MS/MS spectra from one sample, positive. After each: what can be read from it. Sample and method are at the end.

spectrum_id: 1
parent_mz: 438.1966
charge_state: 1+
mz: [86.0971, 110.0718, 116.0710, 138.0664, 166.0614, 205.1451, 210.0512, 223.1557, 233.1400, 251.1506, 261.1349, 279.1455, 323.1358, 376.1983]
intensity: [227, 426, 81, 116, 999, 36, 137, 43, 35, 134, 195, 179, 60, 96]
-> C19H28N5O7+; most likely C19H27N5O7 as [M+H]+. No structure assigned. Estimated probability 0.86. Retention time: 193 s.
Annotated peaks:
- 86.0971: C5H12N+
- 110.0718: C5H8N3+
- 116.0710: C5H10NO2+
- 138.0664: C6H8N3O+
- 166.0614: C7H8N3O2+
- 210.0512: C8H8N3O4+
- 223.1557: C11H19N4O+
- 323.1358: C14H19N4O5+
- 376.1983: C18H26N5O4+ loss of CH2O3

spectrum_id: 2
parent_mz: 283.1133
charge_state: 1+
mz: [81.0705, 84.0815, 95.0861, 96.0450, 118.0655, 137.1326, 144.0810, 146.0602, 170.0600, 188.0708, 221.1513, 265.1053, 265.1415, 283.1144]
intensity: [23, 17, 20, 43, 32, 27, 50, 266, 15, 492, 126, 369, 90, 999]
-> Fragments with one fitting formula: 118.0655 C8H8N+, 96.0450 C5H6NO+. Retention time: 198 s.

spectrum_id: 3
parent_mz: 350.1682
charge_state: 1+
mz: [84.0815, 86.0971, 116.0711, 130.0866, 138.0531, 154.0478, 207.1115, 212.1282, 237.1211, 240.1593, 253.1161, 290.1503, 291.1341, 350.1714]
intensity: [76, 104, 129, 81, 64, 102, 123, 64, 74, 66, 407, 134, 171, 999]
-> Ion formula probably C15H25N3NaO5+. This scan alone may not settle the call. Estimated probability 0.59. Retention time: 193 s.
Annotated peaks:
- 84.0815: C5H10N+
- 86.0971: C5H12N+
- 116.0711: C5H10NO2+
- 130.0866: C6H12NO2+
- 138.0531: C5H9NNaO2+
- 154.0478: C5H9NNaO3+
- 207.1115: C9H16N2NaO2+
- 212.1282: C11H18NO3+
- 237.1211: C10H18N2NaO3+
- 240.1593: C13H22NO3+
- 253.1161: C10H18N2NaO4+ loss of C5H7NO
- 290.1503: C15H20N3O3+ loss of H5NaO2
- 291.1341: C15H19N2O4+ loss of H6NNaO
- 350.1714: C15H25N3NaO5+ (precursor)

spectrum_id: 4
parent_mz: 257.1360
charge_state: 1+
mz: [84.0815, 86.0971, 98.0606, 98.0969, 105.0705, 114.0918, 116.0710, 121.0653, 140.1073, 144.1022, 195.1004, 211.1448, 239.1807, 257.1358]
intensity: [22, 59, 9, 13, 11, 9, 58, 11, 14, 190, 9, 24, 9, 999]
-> Fragments with one fitting formula: 140.1073 C8H14NO+, 105.0705 C8H9+, 98.0969 C6H12N+, 86.0971 C5H12N+, 84.0815 C5H10N+. Often a marker: 86.0971 (leucine or isoleucine immonium); isomers are possible. Retention time: 193 s.

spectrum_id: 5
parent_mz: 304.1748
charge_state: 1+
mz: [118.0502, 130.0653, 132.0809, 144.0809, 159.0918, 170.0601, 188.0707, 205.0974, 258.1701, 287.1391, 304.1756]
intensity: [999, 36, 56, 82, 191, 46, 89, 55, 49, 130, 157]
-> C14H26NO6+; most likely C14H25NO6 as [M+H]+. No structure assigned. This scan alone may not settle the call. Estimated probability 0.70. Retention time: 195 s.
Annotated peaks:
- 118.0502: C4H8NO3+
- 132.0809: C9H10N+
- 144.0809: C10H10N+
- 188.0707: C11H10NO2+
- 258.1701: C13H24NO4+ loss of CH2O2
- 304.1756: C14H26NO6+ (precursor)

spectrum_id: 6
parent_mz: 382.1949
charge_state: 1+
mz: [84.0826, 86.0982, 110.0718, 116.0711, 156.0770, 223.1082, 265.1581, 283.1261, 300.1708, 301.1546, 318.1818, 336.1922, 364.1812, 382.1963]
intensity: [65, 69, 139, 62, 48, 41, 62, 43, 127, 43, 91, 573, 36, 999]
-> Fragments with one fitting formula: 156.0770 C6H10N3O2+, 116.0711 C5H10NO2+, 110.0718 C5H8N3+. Often a marker: 110.0718 (histidine immonium); isomers are possible. Retention time: 198 s.

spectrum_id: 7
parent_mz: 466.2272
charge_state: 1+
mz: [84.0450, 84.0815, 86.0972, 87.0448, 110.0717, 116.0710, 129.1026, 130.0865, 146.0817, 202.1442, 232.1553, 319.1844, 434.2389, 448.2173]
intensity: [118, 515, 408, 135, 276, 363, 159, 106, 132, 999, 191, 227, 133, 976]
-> Losses from the precursor: H2O to 448.2173. Fragments with one fitting formula: 146.0817 C6H12NO3+, 130.0865 C6H12NO2+, 129.1026 C6H13N2O+, 116.0710 C5H10NO2+, 110.0717 C5H8N3+, 87.0448 C4H7O2+, 86.0972 C5H12N+, 84.0815 C5H10N+, 84.0450 C4H6NO+. Often a marker: 110.0717 (histidine immonium), 86.0972 (leucine or isoleucine immonium), 84.0815 (lysine or pipecolate immonium); isomers are possible. Retention time: 195 s.

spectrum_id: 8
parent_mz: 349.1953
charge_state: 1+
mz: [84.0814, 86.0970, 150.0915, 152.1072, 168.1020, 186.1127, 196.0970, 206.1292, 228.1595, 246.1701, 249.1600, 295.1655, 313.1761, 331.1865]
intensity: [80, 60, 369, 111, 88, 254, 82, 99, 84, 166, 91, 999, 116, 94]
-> Ion formula probably C15H29N2O7+. Estimated probability 0.66. Retention time: 183 s.
Annotated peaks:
- 84.0814: C5H10N+
- 86.0970: C5H12N+
- 150.0915: C9H12NO+
- 152.1072: C9H14NO+
- 168.1020: C9H14NO2+
- 186.1127: C9H16NO3+
- 228.1595: C12H22NO3+
- 246.1701: C12H24NO4+
- 249.1600: C14H21N2O2+
- 295.1655: C15H23N2O4+ loss of 3 H2O
- 313.1761: C15H25N2O5+ loss of 2 H2O
- 331.1865: C15H27N2O6+ loss of H2O

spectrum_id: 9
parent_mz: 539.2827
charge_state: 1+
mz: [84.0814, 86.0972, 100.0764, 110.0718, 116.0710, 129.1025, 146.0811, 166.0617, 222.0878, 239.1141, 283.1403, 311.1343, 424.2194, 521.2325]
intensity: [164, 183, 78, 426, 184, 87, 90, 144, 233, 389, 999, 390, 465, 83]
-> Ion formula probably C24H39N6O8+. Estimated probability 0.59. Retention time: 188 s.
Annotated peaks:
- 84.0814: C5H10N+
- 86.0972: C5H12N+
- 100.0764: C5H10NO+
- 110.0718: C5H8N3+
- 116.0710: C5H10NO2+
- 129.1025: C6H13N2O+
- 146.0811: C6H12NO3+
- 166.0617: C7H8N3O2+
- 222.0878: C10H12N3O3+
- 424.2194: C19H30N5O6+

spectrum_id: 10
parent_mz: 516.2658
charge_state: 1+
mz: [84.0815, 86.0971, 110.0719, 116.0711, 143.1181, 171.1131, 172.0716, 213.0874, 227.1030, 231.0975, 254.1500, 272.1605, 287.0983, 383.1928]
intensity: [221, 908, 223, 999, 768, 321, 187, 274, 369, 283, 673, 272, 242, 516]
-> Fragments with one fitting formula: 172.0716 C6H10N3O3+, 171.1131 C8H15N2O2+, 143.1181 C7H15N2O+, 116.0711 C5H10NO2+, 86.0971 C5H12N+, 84.0815 C5H10N+. Often a marker: 86.0971 (leucine or isoleucine immonium), 84.0815 (lysine or pipecolate immonium); isomers are possible. Retention time: 187 s.

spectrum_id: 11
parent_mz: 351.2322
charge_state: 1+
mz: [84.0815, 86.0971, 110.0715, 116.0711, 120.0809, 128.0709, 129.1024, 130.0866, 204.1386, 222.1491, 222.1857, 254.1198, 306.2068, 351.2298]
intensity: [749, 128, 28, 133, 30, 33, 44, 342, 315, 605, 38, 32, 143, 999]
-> Fragments with one fitting formula: 130.0866 C6H12NO2+, 129.1024 C6H13N2O+, 116.0711 C5H10NO2+, 86.0971 C5H12N+, 84.0815 C5H10N+. Often a marker: 86.0971 (leucine or isoleucine immonium), 84.0815 (lysine or pipecolate immonium); isomers are possible. Retention time: 190 s.

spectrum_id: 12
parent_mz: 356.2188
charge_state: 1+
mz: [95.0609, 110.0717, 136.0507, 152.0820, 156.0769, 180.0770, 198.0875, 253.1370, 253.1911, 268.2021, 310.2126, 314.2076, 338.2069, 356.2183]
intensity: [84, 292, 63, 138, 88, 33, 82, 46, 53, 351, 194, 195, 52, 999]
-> [M+H]+ of C17H29N3O5; best candidate, uncertain: N(alpha)-acetyl-N(tele)-(1,4-dihydroxynonan-3-yl)-histidine, CCCCCC(O)C(CCO)n1cnc(CC(NC(C)=O)C(=O)O)c1. Estimated probability 0.53. Retention time: 195 s.
Candidates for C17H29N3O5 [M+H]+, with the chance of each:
- N(alpha)-acetyl-N(tele)-(1,4-dihydroxynonan-3-yl)-histidine, CCCCCC(O)C(CCO)n1cnc(CC(NC(C)=O)C(=O)O)c1 0.53
- other 0.47
Annotated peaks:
- 95.0609: C5H7N2+
- 110.0717: C5H8N3+
- 136.0507: C6H6N3O+
- 152.0820: C7H10N3O+
- 156.0769: C6H10N3O2+
- 180.0770: C8H10N3O2+
- 198.0875: C8H12N3O3+
- 253.1911: C14H25N2O2+
- 268.2021: C14H26N3O2+ loss of C3H4O3
- 310.2126: C16H28N3O3+ loss of CH2O2
- 314.2076: C15H28N3O4+ loss of C2H2O
- 338.2069: C17H28N3O4+ loss of H2O
- 356.2183: C17H30N3O5+ (precursor)

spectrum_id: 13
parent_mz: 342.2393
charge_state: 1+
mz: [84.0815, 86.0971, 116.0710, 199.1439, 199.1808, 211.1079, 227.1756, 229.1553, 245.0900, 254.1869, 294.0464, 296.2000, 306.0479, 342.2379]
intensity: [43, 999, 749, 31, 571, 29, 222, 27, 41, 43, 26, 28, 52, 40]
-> Tentatively Ile-Ile-Pro, CCC(C)C(N)C(=O)NC(C(=O)N1CCCC1C(=O)O)C(C)CC or a related isomer (C17H31N3O4, [M+H]+). Estimated probability 0.52. Retention time: 196 s.
Candidates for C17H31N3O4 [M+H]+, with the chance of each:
- Ile-Ile-Pro, CCC(C)C(N)C(=O)NC(C(=O)N1CCCC1C(=O)O)C(C)CC 0.25
- Ile-Leu-Pro, CCC(C)C(N)C(=O)NC(CC(C)C)C(=O)N1CCCC1C(=O)O 0.08
- Leu-Ile-Pro, CCC(C)C(NC(=O)C(N)CC(C)C)C(=O)N1CCCC1C(=O)O 0.05
- Leu-Leu-Pro, CC(C)CC(N)C(=O)NC(CC(C)C)C(=O)N1CCCC1C(=O)O 0.05
- other 0.57
Annotated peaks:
- 84.0815: C5H10N+
- 86.0971: C5H12N+
- 116.0710: C5H10NO2+
- 199.1808: C11H23N2O+
- 227.1756: C12H23N2O2+
- 254.1869: C13H24N3O2+ loss of C4H8O2
- 342.2379: C17H32N3O4+ (precursor)

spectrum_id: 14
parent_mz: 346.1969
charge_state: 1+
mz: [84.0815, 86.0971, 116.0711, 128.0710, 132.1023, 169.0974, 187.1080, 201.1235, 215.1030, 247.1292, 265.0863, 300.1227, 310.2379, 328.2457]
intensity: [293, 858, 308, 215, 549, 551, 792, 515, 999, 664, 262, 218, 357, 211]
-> Ion formula probably C15H28N3O6+. Estimated probability 0.80. Retention time: 194 s.
Candidates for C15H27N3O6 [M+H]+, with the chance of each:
- Leu-Asp-Val, CC(C)CC(N)C(=O)NC(CC(=O)O)C(=O)NC(C(=O)O)C(C)C 0.14
- Val-Asp-Ile, CCC(C)C(NC(=O)C(CC(=O)O)NC(=O)C(N)C(C)C)C(=O)O 0.10
- Val-Asp-Leu, CC(C)CC(NC(=O)C(CC(=O)O)NC(=O)C(N)C(C)C)C(=O)O 0.08
- Asp-Val-Ile, CCC(C)C(NC(=O)C(NC(=O)C(N)CC(=O)O)C(C)C)C(=O)O 0.06
- other 0.62
Annotated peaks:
- 84.0815: C5H10N+
- 86.0971: C5H12N+
- 116.0711: C5H10NO2+
- 128.0710: C6H10NO2+
- 132.1023: C6H14NO2+
- 169.0974: C8H13N2O2+
- 187.1080: C8H15N2O3+
- 201.1235: C9H17N2O3+
- 215.1030: C9H15N2O4+
- 247.1292: C10H19N2O5+ loss of C5H9NO

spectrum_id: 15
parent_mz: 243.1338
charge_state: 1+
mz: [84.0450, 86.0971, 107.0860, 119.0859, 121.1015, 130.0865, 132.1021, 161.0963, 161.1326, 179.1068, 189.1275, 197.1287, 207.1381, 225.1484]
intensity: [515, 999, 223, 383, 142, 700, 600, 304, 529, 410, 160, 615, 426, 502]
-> C11H19N2O4+; most likely C11H18N2O4 as [M+H]+. No structure assigned. Estimated probability 0.75. Retention time: 197 s.
Candidates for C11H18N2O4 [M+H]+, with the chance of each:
- Pyroglutamylleucine, CC(C)CC(NC(=O)C1CCC(=O)N1)C(=O)O 0.20
- PyroglutamylIsoleucine, CCC(C)C(NC(=O)C1CCC(=O)N1)C(=O)O 0.10
- other 0.70
Annotated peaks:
- 84.0450: C4H6NO+
- 86.0971: C5H12N+
- 107.0860: C8H11+
- 119.0859: C9H11+
- 121.1015: C9H13+
- 130.0865: C6H12NO2+
- 132.1021: C6H14NO2+
- 197.1287: C10H17N2O2+ loss of CH2O2

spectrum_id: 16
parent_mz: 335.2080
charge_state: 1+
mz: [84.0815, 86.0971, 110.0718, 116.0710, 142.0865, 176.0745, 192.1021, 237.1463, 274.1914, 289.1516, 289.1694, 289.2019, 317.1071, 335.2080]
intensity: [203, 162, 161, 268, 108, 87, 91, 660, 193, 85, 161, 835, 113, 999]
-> Losses from the precursor: CH2O2 to 289.2019. Fragments with one fitting formula: 142.0865 C7H12NO2+, 116.0710 C5H10NO2+, 110.0718 C5H8N3+, 86.0971 C5H12N+, 84.0815 C5H10N+. Often a marker: 110.0718 (histidine immonium), 86.0971 (leucine or isoleucine immonium), 84.0815 (lysine or pipecolate immonium); isomers are possible. Retention time: 196 s.

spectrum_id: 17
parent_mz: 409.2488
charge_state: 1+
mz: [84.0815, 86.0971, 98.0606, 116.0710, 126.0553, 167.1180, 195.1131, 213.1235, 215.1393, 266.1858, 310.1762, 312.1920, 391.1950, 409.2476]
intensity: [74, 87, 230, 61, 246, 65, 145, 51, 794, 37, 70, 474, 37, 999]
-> Fragments with one fitting formula: 126.0553 C6H8NO2+, 116.0710 C5H10NO2+, 98.0606 C5H8NO+, 86.0971 C5H12N+, 84.0815 C5H10N+. Retention time: 185 s.

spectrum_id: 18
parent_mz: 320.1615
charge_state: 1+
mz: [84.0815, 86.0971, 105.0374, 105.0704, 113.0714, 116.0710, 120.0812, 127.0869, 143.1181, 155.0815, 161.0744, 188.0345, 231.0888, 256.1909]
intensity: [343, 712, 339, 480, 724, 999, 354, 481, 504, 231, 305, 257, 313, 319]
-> C16H22N3O4+; most likely C16H21N3O4 as [M+H]+. No structure assigned. This scan alone may not settle the call. Estimated probability 0.80. Retention time: 190 s.
Candidates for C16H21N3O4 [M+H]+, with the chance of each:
- Gly-Phe-Pro, NCC(=O)NC(Cc1ccccc1)C(=O)N1CCCC1C(=O)O 0.33
- Phe-Gly-Pro, NC(Cc1ccccc1)C(=O)NCC(=O)N1CCCC1C(=O)O 0.07
- other 0.60
Annotated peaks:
- 84.0815: C5H10N+
- 86.0971: C5H12N+
- 105.0704: C8H9+
- 113.0714: C5H9N2O+
- 116.0710: C5H10NO2+
- 120.0812: C8H10N+
- 127.0869: C6H11N2O+
- 143.1181: C7H15N2O+
- 155.0815: C7H11N2O2+
- 188.0345: C10H6NO3+
- 231.0888: C13H13NO3+•

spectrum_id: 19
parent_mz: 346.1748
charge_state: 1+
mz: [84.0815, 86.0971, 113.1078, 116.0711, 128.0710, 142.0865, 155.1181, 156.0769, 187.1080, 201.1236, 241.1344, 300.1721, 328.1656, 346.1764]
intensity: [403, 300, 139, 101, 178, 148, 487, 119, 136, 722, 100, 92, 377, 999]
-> Ion formula probably C18H24N3O4+. Estimated probability 0.70. Retention time: 198 s.
Candidates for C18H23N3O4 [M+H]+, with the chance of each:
- CC(=O)NC(CCCCNCC(=O)c1c[nH]c2ccccc12)C(=O)O (in silico) 0.16
- other 0.84
Annotated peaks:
- 84.0815: C5H10N+
- 86.0971: C5H12N+
- 113.1078: C6H13N2+
- 116.0711: C5H10NO2+
- 128.0710: C6H10NO2+
- 142.0865: C7H12NO2+
- 155.1181: C8H15N2O+
- 156.0769: C6H10N3O2+
- 187.1080: C8H15N2O3+
- 201.1236: C9H17N2O3+
- 241.1344: C15H17N2O+
- 300.1721: C17H22N3O2+ loss of CH2O2
- 328.1656: C18H22N3O3+ loss of H2O
- 346.1764: C18H24N3O4+ (precursor)

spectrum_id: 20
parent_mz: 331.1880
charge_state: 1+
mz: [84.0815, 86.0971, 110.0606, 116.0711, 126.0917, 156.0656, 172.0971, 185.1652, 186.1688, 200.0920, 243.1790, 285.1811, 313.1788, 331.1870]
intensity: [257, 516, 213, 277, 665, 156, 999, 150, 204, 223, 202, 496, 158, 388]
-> Ion formula probably C15H27N2O6+. Estimated probability 0.53. Retention time: 190 s.
Annotated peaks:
- 84.0815: C5H10N+
- 86.0971: C5H12N+
- 110.0606: C6H8NO+
- 116.0711: C5H10NO2+
- 126.0917: C7H12NO+
- 156.0656: C7H10NO3+
- 172.0971: C8H14NO3+
- 185.1652: C10H21N2O+
- 200.0920: C9H14NO4+
- 285.1811: C14H25N2O4+ loss of CH2O2
- 331.1870: C15H27N2O6+ (precursor)

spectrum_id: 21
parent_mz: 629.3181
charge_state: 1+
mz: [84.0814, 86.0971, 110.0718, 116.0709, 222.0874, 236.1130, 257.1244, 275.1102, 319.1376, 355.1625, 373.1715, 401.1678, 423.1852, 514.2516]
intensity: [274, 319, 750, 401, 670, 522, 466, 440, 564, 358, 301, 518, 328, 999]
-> Fragments with one fitting formula: 116.0709 C5H10NO2+, 110.0718 C5H8N3+, 86.0971 C5H12N+, 84.0814 C5H10N+. Often a marker: 110.0718 (histidine immonium), 86.0971 (leucine or isoleucine immonium), 84.0814 (lysine or pipecolate immonium); isomers are possible. Retention time: 187 s.

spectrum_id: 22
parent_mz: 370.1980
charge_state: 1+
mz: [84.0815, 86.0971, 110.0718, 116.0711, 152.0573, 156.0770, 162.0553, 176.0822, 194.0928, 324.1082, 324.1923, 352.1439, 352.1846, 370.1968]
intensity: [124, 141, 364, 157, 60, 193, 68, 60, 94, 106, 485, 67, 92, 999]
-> Ion formula probably C17H28N3O6+. Estimated probability 0.80. Retention time: 185 s.
Annotated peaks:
- 84.0815: C5H10N+
- 86.0971: C5H12N+
- 110.0718: C5H8N3+
- 116.0711: C5H10NO2+
- 156.0770: C6H10N3O2+
- 162.0553: C9H8NO2+
- 176.0822: C9H10N3O+
- 194.0928: C9H12N3O2+
- 324.1923: C16H26N3O4+ loss of CH2O2
- 370.1968: C17H28N3O6+ (precursor)

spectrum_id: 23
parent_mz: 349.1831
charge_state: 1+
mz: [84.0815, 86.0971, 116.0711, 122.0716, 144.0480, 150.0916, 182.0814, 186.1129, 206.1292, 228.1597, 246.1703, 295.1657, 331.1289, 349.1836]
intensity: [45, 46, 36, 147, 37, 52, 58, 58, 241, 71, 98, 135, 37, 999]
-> Fragments with one fitting formula: 150.0916 C9H12NO+, 122.0716 C6H8N3+, 116.0711 C5H10NO2+, 86.0971 C5H12N+, 84.0815 C5H10N+. Often a marker: 86.0971 (leucine or isoleucine immonium), 84.0815 (lysine or pipecolate immonium); isomers are possible. Retention time: 188 s.

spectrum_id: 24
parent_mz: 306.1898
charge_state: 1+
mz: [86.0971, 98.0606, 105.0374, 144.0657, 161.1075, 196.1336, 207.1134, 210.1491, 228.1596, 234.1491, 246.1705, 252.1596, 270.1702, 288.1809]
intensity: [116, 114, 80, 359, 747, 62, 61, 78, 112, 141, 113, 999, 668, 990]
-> Losses from the precursor: 2 H2O to 270.1702, 3 H2O to 252.1596. Fragments with one fitting formula: 144.0657 C6H10NO3+, 98.0606 C5H8NO+, 86.0971 C5H12N+. Retention time: 187 s.

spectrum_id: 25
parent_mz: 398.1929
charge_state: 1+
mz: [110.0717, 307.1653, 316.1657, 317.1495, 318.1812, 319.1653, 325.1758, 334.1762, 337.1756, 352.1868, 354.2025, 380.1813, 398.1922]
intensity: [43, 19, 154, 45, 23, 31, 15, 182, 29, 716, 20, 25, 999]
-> Ion formula probably C18H28N3O7+. Estimated probability 0.64. Retention time: 191 s.
Annotated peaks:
- 110.0717: C5H8N3+
- 316.1657: C17H22N3O3+ loss of CH6O4
- 317.1495: C17H21N2O4+ loss of CH7NO3
- 319.1653: C17H23N2O4+ loss of CH5NO3
- 334.1762: C17H24N3O4+ loss of CH2O2 + H2O
- 337.1756: C17H25N2O5+ loss of CH3NO2
- 352.1868: C17H26N3O5+ loss of CH2O2
- 398.1922: C18H28N3O7+ (precursor)

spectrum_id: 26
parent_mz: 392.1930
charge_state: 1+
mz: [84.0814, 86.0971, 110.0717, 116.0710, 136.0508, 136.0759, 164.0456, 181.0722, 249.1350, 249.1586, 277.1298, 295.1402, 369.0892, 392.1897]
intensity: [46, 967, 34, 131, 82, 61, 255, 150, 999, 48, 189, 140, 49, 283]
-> Fragments with one fitting formula: 136.0759 C8H10NO+, 116.0710 C5H10NO2+, 86.0971 C5H12N+. Often a marker: 86.0971 (leucine or isoleucine immonium); isomers are possible. Retention time: 195 s.

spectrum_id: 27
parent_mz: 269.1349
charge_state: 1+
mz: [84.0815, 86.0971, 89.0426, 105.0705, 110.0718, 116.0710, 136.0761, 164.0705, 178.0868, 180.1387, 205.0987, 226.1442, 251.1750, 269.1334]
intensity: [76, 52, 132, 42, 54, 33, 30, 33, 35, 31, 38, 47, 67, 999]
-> Fragments with one fitting formula: 116.0710 C5H10NO2+, 110.0718 C5H8N3+, 105.0705 C8H9+. Often a marker: 110.0718 (histidine immonium); isomers are possible. Retention time: 189 s.

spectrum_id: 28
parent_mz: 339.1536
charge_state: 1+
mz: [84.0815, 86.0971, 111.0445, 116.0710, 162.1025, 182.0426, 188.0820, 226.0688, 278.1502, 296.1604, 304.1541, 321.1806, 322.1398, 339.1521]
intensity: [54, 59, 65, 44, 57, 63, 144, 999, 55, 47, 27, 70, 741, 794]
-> Fragments with one fitting formula: 162.1025 C9H12N3+, 111.0445 C6H7O2+, 86.0971 C5H12N+, 84.0815 C5H10N+. Retention time: 192 s.

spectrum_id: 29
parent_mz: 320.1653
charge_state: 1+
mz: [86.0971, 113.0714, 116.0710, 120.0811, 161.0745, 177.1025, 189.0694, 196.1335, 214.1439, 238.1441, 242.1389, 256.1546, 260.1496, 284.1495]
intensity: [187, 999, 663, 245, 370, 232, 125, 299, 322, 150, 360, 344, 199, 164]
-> Ion formula probably C13H26N3O4S+. This scan alone may not settle the call. Estimated probability 0.72. Retention time: 198 s.
Annotated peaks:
- 86.0971: C5H12N+
- 113.0714: C5H9N2O+
- 116.0710: C5H10NO2+
- 120.0811: C8H10N+
- 161.0745: C6H13N2OS+
- 177.1025: C10H13N2O+
- 189.0694: C7H13N2O2S+
- 196.1335: C11H18NO2+
- 214.1439: C11H20NO3+
- 238.1441: C13H20NO3+ loss of H6N2OS
- 242.1389: C12H20NO4+ loss of CH6N2S
- 256.1546: C13H22NO4+ loss of H4N2S

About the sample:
Organism: Mus musculus
Instrument: Q Exactive
Study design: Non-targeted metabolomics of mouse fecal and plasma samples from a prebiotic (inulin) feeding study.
Preparation in this study: Extraction with Phree phospholipid removal kit; LC-MS/MS on Q Exactive.
Treatment: inulin prebiotic
Extract: Phree phospholipid removal kit
Material: feces
Project: Plasma and Fecal Samples
Tags: metabolomics, plasma
Accession: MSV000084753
